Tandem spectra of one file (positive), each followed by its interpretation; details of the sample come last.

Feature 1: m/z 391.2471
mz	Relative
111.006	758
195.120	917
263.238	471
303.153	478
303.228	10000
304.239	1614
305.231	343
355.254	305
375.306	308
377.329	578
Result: Best ion formula, uncertain: C23H35O5+. Much of the strong signal is not assigned to this ion. Retention 6.9 min.

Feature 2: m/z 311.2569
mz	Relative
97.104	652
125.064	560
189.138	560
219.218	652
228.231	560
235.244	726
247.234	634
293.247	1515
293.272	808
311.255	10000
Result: Best ion formula, uncertain: C19H35O3+. Retention 6.9 min.

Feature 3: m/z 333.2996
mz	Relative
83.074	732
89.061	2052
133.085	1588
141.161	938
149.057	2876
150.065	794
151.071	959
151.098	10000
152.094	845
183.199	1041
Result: Best ion formula, uncertain: C19H41O4+. Class: Organooxygen compounds. Retention 6.9 min.
Candidates for C19H40O4 [M+H]+, with the chance of each: 2-[2-(2-tridecoxyethoxy)ethoxy]ethanol, CCCCCCCCCCCCCOCCOCCOCCO (0.38); 2-[2-(2-tridecan-2-yloxyethoxy)ethoxy]ethanol, CCCCCCCCCCCC(C)OCCOCCOCCO (0.03); 2-[2-(2-tridecan-6-yloxyethoxy)ethoxy]ethanol, CCCCCCCC(CCCCC)OCCOCCOCCO (0.03); none of these (0.56)
Fragment ions: m/z 151.098 C6H15O4+

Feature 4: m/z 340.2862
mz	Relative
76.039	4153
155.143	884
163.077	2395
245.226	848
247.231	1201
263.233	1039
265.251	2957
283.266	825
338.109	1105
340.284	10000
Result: Tentatively the lipid FA 18:1 amide of glycine (C20H37NO3, [M+H]+). Retention 6.9 min.
Fragment ions: m/z 340.284 precursor; m/z 283.266 C18H35O2+ loss of C2H3NO; m/z 265.251 C18H33O+ loss of C2H5NO2; m/z 245.226 C18H29+ loss of C2H9NO3; m/z 155.143 C10H19O+; m/z 76.039 C2H6NO2+

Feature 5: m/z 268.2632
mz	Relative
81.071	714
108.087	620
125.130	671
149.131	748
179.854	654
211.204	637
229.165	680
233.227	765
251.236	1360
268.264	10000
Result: Best ion formula, uncertain: C17H34NO+. Retention 6.9 min.

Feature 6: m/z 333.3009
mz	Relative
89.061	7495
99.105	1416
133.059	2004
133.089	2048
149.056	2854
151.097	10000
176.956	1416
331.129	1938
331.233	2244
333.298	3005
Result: Best ion formula, uncertain: C19H41O4+. Retention 6.9 min.

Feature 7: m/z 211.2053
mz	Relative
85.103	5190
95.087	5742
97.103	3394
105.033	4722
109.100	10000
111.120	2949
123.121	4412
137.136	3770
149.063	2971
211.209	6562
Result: By mass alone: 95.087 C7H11+, 85.103 C6H13+. Formula: undetermined. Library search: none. Retention 7.0 min.

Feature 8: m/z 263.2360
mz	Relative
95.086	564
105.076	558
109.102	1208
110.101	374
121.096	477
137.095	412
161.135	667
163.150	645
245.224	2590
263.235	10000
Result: Best ion formula, uncertain: C18H31O+. Retention 7.0 min.
Fragment ions: m/z 263.235 precursor; m/z 245.224 C18H29+ loss of H2O; m/z 163.150 C12H19+; m/z 137.095 C9H13O+; m/z 109.102 C8H13+; m/z 95.086 C7H11+

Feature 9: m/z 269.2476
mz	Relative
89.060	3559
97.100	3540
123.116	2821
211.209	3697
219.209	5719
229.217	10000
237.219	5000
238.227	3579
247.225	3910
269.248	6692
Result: Best ion formula, uncertain: C17H33O2+. Retention 7.0 min.
Fragment ions: m/z 269.248 precursor; m/z 237.219 C16H29O+ loss of CH4O; m/z 229.217 C14H29O2+ loss of C3H4; m/z 219.209 C16H27+ loss of CH6O2; m/z 123.116 C9H15+; m/z 97.100 C7H13+

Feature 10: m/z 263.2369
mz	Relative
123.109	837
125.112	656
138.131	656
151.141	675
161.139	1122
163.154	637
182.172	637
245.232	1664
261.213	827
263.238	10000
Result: The ion is C18H31O+. This scan alone may not settle the call. Retention 7.0 min.

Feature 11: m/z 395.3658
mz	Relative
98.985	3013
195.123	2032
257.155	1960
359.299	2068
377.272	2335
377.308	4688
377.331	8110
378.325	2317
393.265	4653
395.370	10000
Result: Best ion formula, uncertain: C29H47+. This scan alone may not settle the call. Much of the strong signal is not assigned to this ion. Retention 7.0 min.

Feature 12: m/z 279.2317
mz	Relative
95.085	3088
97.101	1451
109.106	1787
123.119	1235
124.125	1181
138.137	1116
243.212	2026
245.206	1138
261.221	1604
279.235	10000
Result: Best ion formula, uncertain: C18H31O2+. Retention 7.0 min.

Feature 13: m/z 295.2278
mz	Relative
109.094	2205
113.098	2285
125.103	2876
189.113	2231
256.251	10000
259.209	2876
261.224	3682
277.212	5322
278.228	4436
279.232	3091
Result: Losses from the precursor: 2 H2O to 259.209. By mass alone: 113.098 C7H13O+. Formula: undetermined. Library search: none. Retention 7.1 min.

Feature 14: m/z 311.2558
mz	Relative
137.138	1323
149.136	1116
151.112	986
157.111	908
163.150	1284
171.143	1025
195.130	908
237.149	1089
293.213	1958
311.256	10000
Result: Best ion formula, uncertain: C19H35O3+. This scan alone may not settle the call. Retention 7.1 min.

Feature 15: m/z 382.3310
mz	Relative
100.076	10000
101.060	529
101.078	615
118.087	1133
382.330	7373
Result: Tentatively the lipid FA 18:1 amide of valine (C23H43NO3, [M+H]+). Retention 7.1 min.
Fragment ions: m/z 382.330 precursor; m/z 118.087 C5H12NO2+; m/z 101.060 C5H9O2+; m/z 100.076 C5H10NO+

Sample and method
Sample origin: Homo sapiens
MS platform: maXis
Treatment: decomposition of donor body outdoors
Material: skin swab
Extract: 80% methanol
Method: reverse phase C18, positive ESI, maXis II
Clinical group: deceased
Project: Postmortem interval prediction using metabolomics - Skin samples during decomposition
